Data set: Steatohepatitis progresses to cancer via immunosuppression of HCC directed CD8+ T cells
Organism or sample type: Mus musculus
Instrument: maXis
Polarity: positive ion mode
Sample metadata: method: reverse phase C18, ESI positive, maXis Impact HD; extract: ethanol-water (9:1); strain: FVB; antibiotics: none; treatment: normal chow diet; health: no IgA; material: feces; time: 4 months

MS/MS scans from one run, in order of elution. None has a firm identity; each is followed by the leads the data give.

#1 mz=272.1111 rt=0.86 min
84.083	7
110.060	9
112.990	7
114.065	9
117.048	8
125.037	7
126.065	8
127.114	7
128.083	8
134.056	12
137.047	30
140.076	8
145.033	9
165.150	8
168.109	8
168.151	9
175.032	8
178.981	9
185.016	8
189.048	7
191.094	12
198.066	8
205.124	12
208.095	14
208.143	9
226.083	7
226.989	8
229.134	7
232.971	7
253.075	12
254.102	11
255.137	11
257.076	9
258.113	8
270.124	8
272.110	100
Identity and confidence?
Mass differences fit CH2O2 + H2O to 208.095. Low-mass fragments fit 110.060 C6H8NO+. Formula: undetermined. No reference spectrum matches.

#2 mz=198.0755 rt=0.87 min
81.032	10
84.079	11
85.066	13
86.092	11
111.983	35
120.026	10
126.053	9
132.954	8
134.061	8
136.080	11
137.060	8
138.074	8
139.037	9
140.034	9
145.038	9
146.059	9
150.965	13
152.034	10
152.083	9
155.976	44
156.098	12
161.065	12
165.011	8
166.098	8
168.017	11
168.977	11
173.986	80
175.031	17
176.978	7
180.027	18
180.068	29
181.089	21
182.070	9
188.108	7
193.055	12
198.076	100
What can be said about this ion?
Mass differences fit C2H6O to 152.034. Low-mass fragments fit 140.034 C6H6NO3+, 137.060 C8H9O2+. Formula: undetermined. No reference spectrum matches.

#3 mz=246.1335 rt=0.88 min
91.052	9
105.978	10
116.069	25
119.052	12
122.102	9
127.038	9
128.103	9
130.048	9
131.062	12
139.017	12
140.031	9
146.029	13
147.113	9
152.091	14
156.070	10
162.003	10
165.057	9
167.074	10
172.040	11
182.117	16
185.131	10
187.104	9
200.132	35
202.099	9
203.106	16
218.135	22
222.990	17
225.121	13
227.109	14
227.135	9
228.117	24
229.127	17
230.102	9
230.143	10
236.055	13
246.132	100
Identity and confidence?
Mass differences fit CH2O2 + H2O to 182.117. Ion formula probably C11H20NO5+.
